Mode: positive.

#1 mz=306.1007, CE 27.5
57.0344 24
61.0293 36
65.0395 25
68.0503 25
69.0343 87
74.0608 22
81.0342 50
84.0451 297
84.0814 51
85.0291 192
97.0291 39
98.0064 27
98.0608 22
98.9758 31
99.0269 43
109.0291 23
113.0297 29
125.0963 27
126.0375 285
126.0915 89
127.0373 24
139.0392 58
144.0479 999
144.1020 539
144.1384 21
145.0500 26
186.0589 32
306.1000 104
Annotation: Precursor loses C6H10O5 to 144.0479, C6H12O6 to 126.0375. Tentative composition C12H20NO6S+.

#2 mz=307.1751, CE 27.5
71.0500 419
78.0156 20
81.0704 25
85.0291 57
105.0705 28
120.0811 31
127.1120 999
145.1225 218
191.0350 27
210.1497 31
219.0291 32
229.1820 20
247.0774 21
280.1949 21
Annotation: Precursor loses C6H10O5 to 145.1225, C6H12O6 to 127.1120. Ion C14H27O7+, likely [M+H]+ of C14H26O7; structure open.
Possible structures for C14H26O7 [M+H]+ (probability): CCCC(=O)CCCCOC1OC(CO)C(O)C(O)C1O, p=0.09 | CC(=O)C(C)CCCCOC1OC(CO)C(O)C(O)C1O, p=0.08 | CC(C)C(=O)CCCCOC1OC(CO)C(O)C(O)C1O, p=0.05 | something else, p=0.78

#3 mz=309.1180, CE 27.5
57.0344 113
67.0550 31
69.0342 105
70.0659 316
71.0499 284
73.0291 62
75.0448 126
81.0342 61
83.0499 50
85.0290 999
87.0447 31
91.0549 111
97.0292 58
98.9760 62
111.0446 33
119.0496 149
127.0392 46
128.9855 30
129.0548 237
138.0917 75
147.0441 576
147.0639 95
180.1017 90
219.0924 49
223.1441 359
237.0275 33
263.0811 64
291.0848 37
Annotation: Precursor loses C6H12O6 to 129.0548. By mass alone: 138.0917 C8H12NO+, 129.0548 C6H9O3+.

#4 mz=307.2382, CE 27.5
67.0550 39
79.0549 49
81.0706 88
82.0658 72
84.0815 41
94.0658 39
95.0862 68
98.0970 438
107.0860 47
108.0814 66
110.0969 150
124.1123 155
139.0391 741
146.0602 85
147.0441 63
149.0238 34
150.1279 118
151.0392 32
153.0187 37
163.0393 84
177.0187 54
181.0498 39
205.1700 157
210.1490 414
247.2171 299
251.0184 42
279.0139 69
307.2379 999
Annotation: Precursor loses C2H4O2 to 247.2171. By mass alone: 124.1123 C8H14N+, 110.0969 C7H12N+, 98.0970 C6H12N+.

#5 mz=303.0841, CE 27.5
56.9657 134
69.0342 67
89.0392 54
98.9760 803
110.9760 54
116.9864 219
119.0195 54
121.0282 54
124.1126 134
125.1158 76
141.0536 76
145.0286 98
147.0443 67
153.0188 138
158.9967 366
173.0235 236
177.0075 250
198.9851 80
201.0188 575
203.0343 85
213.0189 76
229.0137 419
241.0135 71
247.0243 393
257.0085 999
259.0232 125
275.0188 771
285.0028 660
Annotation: Likely metal adduct ion.

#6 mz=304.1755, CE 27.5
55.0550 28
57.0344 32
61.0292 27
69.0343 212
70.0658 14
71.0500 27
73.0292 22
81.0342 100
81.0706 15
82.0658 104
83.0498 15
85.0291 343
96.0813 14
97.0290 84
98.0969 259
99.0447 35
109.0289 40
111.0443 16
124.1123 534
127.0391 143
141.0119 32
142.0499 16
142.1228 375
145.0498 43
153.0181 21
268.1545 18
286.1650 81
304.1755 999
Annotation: Precursor loses H2O to 286.1650, C6H10O5 to 142.1228, C6H12O6 to 124.1123. Ion C14H26NO6+, likely [M+H]+ of C14H25NO6; structure open.

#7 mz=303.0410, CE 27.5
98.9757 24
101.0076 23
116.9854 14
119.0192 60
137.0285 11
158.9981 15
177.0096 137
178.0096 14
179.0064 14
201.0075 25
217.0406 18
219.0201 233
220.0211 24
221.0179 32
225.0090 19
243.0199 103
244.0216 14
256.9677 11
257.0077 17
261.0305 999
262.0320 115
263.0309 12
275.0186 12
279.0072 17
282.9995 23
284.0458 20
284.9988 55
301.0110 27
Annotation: Precursor loses C2H2O to 261.0305, C2H4O2 to 243.0199. Ranked ion formulas (unconfirmed): C11H13Cl2N4O2+ (53% of fragment height).

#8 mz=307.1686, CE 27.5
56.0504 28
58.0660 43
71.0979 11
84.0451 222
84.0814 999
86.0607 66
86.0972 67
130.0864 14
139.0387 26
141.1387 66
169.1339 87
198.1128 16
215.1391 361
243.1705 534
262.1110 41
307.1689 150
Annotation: By mass alone: 169.1339 C9H17N2O+, 141.1387 C8H17N2+, 86.0607 C4H8NO+.

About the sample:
Species named by the depositors: Punica granatum
Acquired on: Q Exactive
Data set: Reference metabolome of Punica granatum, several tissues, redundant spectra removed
